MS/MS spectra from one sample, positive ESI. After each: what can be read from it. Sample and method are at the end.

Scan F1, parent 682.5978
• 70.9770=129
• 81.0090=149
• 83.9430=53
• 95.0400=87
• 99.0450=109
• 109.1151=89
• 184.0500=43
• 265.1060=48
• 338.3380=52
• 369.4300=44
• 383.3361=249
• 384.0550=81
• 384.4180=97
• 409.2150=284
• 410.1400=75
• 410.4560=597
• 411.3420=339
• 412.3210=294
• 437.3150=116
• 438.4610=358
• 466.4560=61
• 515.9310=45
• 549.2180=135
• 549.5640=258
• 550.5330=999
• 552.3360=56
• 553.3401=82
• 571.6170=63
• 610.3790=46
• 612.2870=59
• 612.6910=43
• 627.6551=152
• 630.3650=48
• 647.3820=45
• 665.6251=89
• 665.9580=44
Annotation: Best ion formula, uncertain: C41H80NO6+. Elutes at 1990 s.

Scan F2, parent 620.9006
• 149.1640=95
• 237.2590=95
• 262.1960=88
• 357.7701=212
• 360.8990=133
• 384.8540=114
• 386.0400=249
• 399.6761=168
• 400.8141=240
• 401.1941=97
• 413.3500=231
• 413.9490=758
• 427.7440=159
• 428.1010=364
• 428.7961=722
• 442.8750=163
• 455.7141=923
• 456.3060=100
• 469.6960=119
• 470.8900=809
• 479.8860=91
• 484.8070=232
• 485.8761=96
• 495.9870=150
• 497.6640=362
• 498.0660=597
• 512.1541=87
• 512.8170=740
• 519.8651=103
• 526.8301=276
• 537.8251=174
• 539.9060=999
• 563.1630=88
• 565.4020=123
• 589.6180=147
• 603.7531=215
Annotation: Likely inorganic or metal-containing ion. (p = 0.65). Elutes at 1990 s.

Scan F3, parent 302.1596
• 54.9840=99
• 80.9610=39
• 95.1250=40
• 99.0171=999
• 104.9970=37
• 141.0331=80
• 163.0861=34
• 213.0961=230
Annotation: Ion formula C14H24NO6+; adduct and structure open. This scan alone may not settle the call. Some main peaks are unassigned, so the spectrum may be mixed. Elutes at 1989 s.

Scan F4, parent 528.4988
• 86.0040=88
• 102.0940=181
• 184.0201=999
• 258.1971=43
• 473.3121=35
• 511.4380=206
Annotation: Best ion formula, uncertain: C32H66NO4+. This scan alone may not settle the call. Some main peaks are unassigned, so the spectrum may be mixed. Elutes at 1989 s.

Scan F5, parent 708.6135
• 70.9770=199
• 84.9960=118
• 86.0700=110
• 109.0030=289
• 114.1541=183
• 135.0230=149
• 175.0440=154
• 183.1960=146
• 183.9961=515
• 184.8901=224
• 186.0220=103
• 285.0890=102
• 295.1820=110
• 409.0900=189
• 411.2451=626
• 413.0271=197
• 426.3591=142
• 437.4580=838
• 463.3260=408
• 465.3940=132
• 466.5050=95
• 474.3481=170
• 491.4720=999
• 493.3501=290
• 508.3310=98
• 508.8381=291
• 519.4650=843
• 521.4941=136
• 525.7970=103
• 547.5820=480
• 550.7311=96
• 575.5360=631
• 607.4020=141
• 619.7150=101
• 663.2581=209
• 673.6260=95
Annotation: Best ion formula, uncertain: C43H82NO6+. Elutes at 1991 s.

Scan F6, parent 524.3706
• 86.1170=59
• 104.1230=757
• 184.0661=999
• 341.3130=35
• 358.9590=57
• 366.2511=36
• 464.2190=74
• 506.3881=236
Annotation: Best ion formula, uncertain: C26H55NO7P+. This scan alone may not settle the call. Elutes at 1990 s.

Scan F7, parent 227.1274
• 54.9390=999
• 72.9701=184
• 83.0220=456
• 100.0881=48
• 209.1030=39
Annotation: Best ion formula, uncertain: C12H19O4+. This scan alone may not settle the call. Some main peaks are unassigned, so the spectrum may be mixed. Elutes at 1990 s.

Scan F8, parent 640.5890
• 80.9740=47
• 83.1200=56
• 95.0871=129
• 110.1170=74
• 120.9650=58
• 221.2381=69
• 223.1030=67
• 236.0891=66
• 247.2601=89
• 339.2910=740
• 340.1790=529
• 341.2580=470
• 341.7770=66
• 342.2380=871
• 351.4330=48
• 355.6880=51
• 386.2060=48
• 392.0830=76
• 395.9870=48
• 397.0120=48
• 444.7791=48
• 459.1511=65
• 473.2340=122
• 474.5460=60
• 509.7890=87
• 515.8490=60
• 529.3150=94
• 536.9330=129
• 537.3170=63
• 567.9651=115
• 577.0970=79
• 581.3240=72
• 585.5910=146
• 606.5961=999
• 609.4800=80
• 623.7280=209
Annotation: Best ion formula, uncertain: C39H78NO5+. This scan alone may not settle the call. Elutes at 1989 s.

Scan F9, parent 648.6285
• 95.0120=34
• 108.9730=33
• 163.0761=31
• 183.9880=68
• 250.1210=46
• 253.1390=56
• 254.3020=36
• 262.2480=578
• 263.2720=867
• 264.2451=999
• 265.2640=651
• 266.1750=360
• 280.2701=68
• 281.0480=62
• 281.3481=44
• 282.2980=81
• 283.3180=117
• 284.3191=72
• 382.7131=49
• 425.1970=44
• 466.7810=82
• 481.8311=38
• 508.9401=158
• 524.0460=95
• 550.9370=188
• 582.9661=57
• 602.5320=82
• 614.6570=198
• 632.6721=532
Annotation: Best ion formula, uncertain: C42H82NO3+. Some main peaks are unassigned, so the spectrum may be mixed. Elutes at 1990 s.

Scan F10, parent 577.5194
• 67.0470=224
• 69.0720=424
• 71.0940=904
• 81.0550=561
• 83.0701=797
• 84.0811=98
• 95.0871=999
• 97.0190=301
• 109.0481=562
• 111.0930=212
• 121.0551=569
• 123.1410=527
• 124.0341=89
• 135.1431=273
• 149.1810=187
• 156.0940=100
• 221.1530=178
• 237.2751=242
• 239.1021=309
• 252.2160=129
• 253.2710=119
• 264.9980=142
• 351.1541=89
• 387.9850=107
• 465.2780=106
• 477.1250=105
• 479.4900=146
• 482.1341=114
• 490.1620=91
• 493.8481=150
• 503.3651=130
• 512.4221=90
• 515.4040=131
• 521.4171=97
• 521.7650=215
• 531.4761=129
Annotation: Best ion formula, uncertain: C37H69O4+. Elutes at 1989 s.

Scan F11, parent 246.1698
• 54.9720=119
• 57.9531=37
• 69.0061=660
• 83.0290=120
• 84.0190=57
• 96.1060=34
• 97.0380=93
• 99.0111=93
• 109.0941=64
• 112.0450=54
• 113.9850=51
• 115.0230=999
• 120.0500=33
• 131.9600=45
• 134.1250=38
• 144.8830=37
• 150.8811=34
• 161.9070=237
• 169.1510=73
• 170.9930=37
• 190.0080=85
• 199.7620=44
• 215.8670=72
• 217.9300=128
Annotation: Best ion formula, uncertain: C12H24NO4+. This scan alone may not settle the call. Some main peaks are unassigned, so the spectrum may be mixed. Elutes at 1989 s.

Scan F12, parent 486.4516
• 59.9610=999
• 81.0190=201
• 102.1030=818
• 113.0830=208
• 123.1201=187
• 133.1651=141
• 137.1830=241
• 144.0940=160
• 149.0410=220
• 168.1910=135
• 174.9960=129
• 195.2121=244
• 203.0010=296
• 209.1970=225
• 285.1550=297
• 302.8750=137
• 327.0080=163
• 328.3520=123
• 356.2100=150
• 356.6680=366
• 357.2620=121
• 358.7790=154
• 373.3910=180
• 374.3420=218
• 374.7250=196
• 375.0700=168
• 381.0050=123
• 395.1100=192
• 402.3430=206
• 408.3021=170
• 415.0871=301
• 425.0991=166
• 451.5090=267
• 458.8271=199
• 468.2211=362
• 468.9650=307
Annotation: Best ion formula, uncertain: C29H60NO4+. Elutes at 1989 s.

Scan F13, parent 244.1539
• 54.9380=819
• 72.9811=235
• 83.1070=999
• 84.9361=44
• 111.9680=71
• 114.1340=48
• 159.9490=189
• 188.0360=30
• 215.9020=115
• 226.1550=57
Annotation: Best ion formula, uncertain: C12H22NO4+. This scan alone may not settle the call. Some main peaks are unassigned, so the spectrum may be mixed. Elutes at 1990 s.

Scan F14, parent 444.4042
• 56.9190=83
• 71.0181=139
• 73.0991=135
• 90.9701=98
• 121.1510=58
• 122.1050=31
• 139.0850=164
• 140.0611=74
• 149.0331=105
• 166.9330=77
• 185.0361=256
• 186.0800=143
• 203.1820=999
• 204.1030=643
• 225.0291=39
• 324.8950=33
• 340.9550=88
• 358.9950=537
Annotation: Ion formula C26H54NO4+; adduct and structure open. This scan alone may not settle the call. Some main peaks are unassigned, so the spectrum may be mixed. Elutes at 1990 s.

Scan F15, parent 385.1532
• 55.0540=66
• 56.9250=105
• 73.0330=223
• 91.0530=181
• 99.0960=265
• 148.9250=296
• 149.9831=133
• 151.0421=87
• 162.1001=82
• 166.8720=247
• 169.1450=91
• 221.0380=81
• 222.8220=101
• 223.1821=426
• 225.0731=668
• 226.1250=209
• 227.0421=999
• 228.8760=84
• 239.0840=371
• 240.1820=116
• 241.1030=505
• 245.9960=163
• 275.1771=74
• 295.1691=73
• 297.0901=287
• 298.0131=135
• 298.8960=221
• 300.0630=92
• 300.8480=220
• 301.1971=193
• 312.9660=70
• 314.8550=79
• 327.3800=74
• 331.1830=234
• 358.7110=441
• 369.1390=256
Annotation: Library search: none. Formula: undetermined. Elutes at 1989 s.

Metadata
Organism or sample type: Homo sapiens
Instrument: Orbitrap Eclipse
Study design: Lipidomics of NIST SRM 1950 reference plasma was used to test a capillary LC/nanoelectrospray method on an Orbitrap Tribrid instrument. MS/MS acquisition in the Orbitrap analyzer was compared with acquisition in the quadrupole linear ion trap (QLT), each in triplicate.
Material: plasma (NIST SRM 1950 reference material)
Method: MS/MS in quadrupole linear ion trap
Study: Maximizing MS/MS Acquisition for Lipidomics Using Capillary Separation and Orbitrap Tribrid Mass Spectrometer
Keywords: lipidomics, nanoLC, tribrid instrument
